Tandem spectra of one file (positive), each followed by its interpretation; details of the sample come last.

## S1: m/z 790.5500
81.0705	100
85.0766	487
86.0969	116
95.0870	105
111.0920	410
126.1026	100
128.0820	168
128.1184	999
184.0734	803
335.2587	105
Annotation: By mass alone: 128.1184 C6H14N3+, 128.0820 C5H10N3O+, 126.1026 C6H12N3+, 111.0920 C6H11N2+, 86.0969 C5H12N+, 85.0766 C4H9N2+, 81.0705 C6H9+. Retention time: 5.9 min.

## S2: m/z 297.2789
81.0705	242	C6H9+
83.0862	184	C6H11+
85.0654	146	C5H9O+
95.0860	361	C7H11+
97.1016	187	C7H13+
109.1015	286	C8H13+
123.1170	166	C9H15+
137.1325	92	C10H17+
256.2632	311
297.2787	999	C19H37O2+ (precursor)
Annotation: Likely formula C19H36O2 ([M+H]+, ion C19H37O2+). Retention time: 5.7 min.

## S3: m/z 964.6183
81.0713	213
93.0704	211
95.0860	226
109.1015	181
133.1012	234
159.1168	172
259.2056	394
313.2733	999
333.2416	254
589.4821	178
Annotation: By mass alone: 159.1168 C12H15+, 133.1012 C10H13+, 109.1015 C8H13+, 95.0860 C7H11+, 93.0704 C7H9+. Retention time: 5.9 min.

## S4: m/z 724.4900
79.0549	305	C6H7+
81.0705	461	C6H9+
93.0704	429	C7H9+
95.0860	461	C7H11+
107.0859	308	C8H11+
109.1015	220	C8H13+
121.1014	348
595.4725	720
596.4761	421
597.4872	999	C39H65O4+
Annotation: Ion formula probably C40H71NO8P+. Retention time: 5.8 min.

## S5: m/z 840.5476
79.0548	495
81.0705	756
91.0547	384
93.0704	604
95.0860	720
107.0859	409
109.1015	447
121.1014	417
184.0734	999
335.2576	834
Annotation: By mass alone: 109.1015 C8H13+, 107.0859 C8H11+, 95.0860 C7H11+, 93.0704 C7H9+, 91.0547 C7H7+, 81.0705 C6H9+, 79.0548 C6H7+. Often a marker: 91.0547 (benzyl or tropylium); isomers are possible. Retention time: 5.7 min.

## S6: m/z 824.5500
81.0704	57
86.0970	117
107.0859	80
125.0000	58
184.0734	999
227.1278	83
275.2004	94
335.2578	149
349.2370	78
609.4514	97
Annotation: By mass alone: 107.0859 C8H11+, 86.0970 C5H12N+, 81.0704 C6H9+. Retention time: 5.6 min.

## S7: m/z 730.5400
81.0705	243	C6H9+
93.0704	164	C7H9+
95.0860	275	C7H11+
109.1015	166	C8H13+
134.9821	171
169.0262	185	C4H10O5P+
573.4874	999	C37H65O4+
574.4910	512
575.4993	273
619.4689	143	C34H68O7P+
Annotation: Ion formula probably C40H77NO8P+. Retention time: 5.9 min.
Candidates, with the chance of each: CCC=CCC=CCC=CCCCCCCCCCC(=O)OC(COC(=O)CCCCCCCCCCCCCCC)COP(=O)(O)OC as [M+NH4]+ 0.19; PE-NMe(18:2(9Z,12Z)/16:0), CCCCCC=CCC=CCCCCCCCC(=O)OCC(COP(=O)(O)OCCNC)OC(=O)CCCCCCCCCCCCCCC as [M+H]+ 0.05; PE-NMe(16:0/18:2(9Z,12Z)), CCCCCC=CCC=CCCCCCCCC(=O)OC(COC(=O)CCCCCCCCCCCCCCC)COP(=O)(O)OCCNC as [M+H]+ 0.05; other 0.71

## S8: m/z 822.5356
81.0705	359	C6H9+
93.0704	320	C7H9+
95.0860	321	C7H11+
107.0859	241	C8H11+
109.1015	249	C8H13+
133.1012	306	C10H13+
291.1952	999	C18H27O3+
335.2578	885	C21H35O3+
365.2321	393	C21H33O5+
625.4460	464	C39H61O6+
Annotation: Ion formula probably C45H76NO12+. Retention time: 5.8 min.

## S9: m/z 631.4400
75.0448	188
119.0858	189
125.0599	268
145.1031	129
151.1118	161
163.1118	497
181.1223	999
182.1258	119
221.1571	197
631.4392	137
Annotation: By mass alone: 125.0599 C7H9O2+, 119.0858 C9H11+, 75.0448 C3H7O2+. Retention time: 5.8 min.

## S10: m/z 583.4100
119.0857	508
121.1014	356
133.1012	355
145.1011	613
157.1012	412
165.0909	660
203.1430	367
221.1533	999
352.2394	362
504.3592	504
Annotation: Formula candidates: C35H55N2O5+, score 0.52. If C35H55N2O5+: fragments: 221.1533 C14H21O2+, 203.1430 C14H19O+, 165.0909 C10H13O2+, 157.1012 C12H13+, 145.1011 C11H13+, 133.1012 C10H13+, 119.0857 C9H11+. Retention time: 5.9 min.

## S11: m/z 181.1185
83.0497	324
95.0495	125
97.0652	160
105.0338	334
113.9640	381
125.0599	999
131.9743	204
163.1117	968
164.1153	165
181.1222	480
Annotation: Not annotated. Retention time: 5.9 min.

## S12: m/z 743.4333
81.0705	38	C6H9+
85.0289	33	C4H5O2+
95.0860	37	C7H11+
97.0288	36	C5H5O2+
184.0734	45	C9H12O4+•
465.2095	162	C22H34NaO9+
466.2126	46
519.2928	187	C27H44NaO8+
520.2960	66
743.4338	999	C40H64NaO11+ (precursor)
Annotation: Ion formula probably C40H64NaO11+. Retention time: 5.7 min.

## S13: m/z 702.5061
81.0705	222	C6H9+
93.0704	149	C7H9+
95.0860	271	C7H11+
109.1016	150	C8H13+
121.1014	130
169.0285	127
184.0734	254	C5H15NO4P+
573.4875	999	C37H65O4+
574.4910	529
575.5002	258
Annotation: Ion formula probably C38H73NO8P+. Retention time: 5.7 min.

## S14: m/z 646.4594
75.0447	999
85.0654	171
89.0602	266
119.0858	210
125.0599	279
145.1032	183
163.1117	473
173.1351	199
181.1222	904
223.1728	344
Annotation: By mass alone: 125.0599 C7H9O2+, 119.0858 C9H11+, 89.0602 C4H9O2+, 85.0654 C5H9O+, 75.0447 C3H7O2+. Often a marker: 89.0602 (polyethylene glycol unit); isomers are possible. Retention time: 5.8 min.

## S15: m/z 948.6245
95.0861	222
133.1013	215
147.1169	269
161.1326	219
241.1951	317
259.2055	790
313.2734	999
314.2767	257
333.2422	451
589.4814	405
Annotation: By mass alone: 161.1326 C12H17+, 147.1169 C11H15+, 133.1013 C10H13+, 95.0861 C7H11+. Retention time: 5.9 min.

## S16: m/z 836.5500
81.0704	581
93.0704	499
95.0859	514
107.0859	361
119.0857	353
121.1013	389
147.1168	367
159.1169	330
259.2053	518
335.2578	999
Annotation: By mass alone: 159.1169 C12H15+, 147.1168 C11H15+, 119.0857 C9H11+, 107.0859 C8H11+, 95.0859 C7H11+, 93.0704 C7H9+, 81.0704 C6H9+. Retention time: 5.9 min.

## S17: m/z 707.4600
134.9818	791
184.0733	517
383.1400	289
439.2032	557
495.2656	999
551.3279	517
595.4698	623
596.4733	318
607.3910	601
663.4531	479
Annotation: Not annotated. Retention time: 5.8 min.

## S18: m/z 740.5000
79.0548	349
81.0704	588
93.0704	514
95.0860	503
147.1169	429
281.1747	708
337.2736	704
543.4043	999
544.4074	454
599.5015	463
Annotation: By mass alone: 147.1169 C11H15+, 95.0860 C7H11+, 93.0704 C7H9+, 81.0704 C6H9+, 79.0548 C6H7+. Retention time: 5.8 min.

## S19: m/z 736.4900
79.0549	340	C6H7+
81.0705	473	C6H9+
93.0704	561	C7H9+
95.0860	497	C7H11+
107.0860	300	C8H11+
121.1014	330
135.1173	266	C10H15+
595.4719	999
596.4744	559
597.4869	834
Annotation: Likely the lipid PE 34:3 (C39H72NO8P, [M+Na]+). Another ion of the same compound would help confirm this. Retention time: 5.8 min.

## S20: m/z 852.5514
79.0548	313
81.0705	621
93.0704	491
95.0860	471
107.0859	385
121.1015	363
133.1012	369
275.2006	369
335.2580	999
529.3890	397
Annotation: By mass alone: 133.1012 C10H13+, 107.0859 C8H11+, 95.0860 C7H11+, 93.0704 C7H9+, 81.0705 C6H9+, 79.0548 C6H7+. Retention time: 5.8 min.

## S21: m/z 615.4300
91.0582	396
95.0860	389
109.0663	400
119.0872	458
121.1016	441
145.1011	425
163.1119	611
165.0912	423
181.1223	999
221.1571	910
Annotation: By mass alone: 145.1011 C11H13+, 95.0860 C7H11+. Retention time: 5.9 min.

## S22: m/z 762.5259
81.0705	227	C6H9+
95.0861	289	C7H11+
101.0713	527
101.1077	169
109.1014	155	C8H13+
184.0733	475	C5H15NO4P+
572.4750	211
573.4866	999
574.4899	475
575.5016	299
Annotation: Ion formula probably C40H77NO10P+. Retention time: 5.9 min.

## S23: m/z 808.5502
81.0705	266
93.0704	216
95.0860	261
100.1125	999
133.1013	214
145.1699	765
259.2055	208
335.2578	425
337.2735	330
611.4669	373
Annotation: By mass alone: 145.1699 C8H21N2+, 133.1013 C10H13+, 100.1125 C6H14N+, 95.0860 C7H11+, 93.0704 C7H9+, 81.0705 C6H9+. Retention time: 6.0 min.

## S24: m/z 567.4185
93.0704	659	C7H9+
95.0861	589	C7H11+
107.0859	736	C8H11+
109.1015	624	C8H13+
119.0857	999	C9H11+
121.1013	752
133.1029	801
135.1187	696
145.1013	711	C11H13+
159.1167	526	C12H15+
Annotation: Likely formula C40H54O2 ([M+H]+, ion C40H55O2+). Retention time: 5.8 min.
Candidates for C40H54O2 [M+H]+, with the chance of each: Diatoxanthin, CC(C#CC1=C(C)CC(O)CC1(C)C)=CC=CC(C)=CC=CC=C(C)C=CC=C(C)C=CC1=C(C)CC(O)CC1(C)C 0.11; other 0.89

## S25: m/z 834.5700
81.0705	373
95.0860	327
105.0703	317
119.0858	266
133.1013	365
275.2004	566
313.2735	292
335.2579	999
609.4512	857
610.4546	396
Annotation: By mass alone: 133.1013 C10H13+, 119.0858 C9H11+, 105.0703 C8H9+, 95.0860 C7H11+, 81.0705 C6H9+. Retention time: 5.9 min.

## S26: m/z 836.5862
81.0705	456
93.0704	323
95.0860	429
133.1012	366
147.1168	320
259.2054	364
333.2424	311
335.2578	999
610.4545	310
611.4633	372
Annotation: By mass alone: 147.1168 C11H15+, 133.1012 C10H13+, 95.0860 C7H11+, 93.0704 C7H9+, 81.0705 C6H9+. Retention time: 5.8 min.

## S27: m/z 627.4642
81.0706	756	C6H9+
93.0704	623	C7H9+
95.0860	632	C7H11+
105.0703	743	C8H9+
119.0857	658	C9H11+
133.1013	666	C10H13+
145.1013	580	C11H13+
275.2004	999	C18H27O2+
335.2581	822	C21H35O3+
609.4520	619	C39H61O5+ (H2O lost)
Annotation: Ion formula probably C39H63O6+. Retention time: 5.9 min.

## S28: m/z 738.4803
79.0548	354	C6H7+
81.0704	350	C6H9+
93.0703	478	C7H9+
95.0860	309	C7H11+
147.1167	387	C11H15+
171.1167	268	C13H15+
281.1745	593	C16H25O4+
335.2577	693	C21H35O3+
541.3886	999	C34H53O5+
542.3917	441
Annotation: Ion formula probably C40H68NO11+. Another ion of the same compound would help confirm this. Retention time: 5.6 min.

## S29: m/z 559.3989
79.0548	838	C6H7+
81.0705	775	C6H9+
91.0548	558	C7H7+
93.0704	999	C7H9+
95.0860	658	C7H11+
105.0703	672	C8H9+
147.1168	888	C11H15+
171.1192	589
335.2582	789	C21H35O3+
541.3890	831	C34H53O5+ (H2O lost)
Annotation: Ion formula probably C34H55O6+. Retention time: 5.7 min.

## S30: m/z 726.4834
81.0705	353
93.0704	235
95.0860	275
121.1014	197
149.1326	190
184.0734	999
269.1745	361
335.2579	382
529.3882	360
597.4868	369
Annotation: By mass alone: 149.1326 C11H17+, 95.0860 C7H11+, 93.0704 C7H9+, 81.0705 C6H9+. Retention time: 5.7 min.

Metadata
Organism: Zea mays
MS platform: Q-Exactive
Health: healthy
Method: Q-Exactive LC-MS/MS
Project: 3D-Maize I
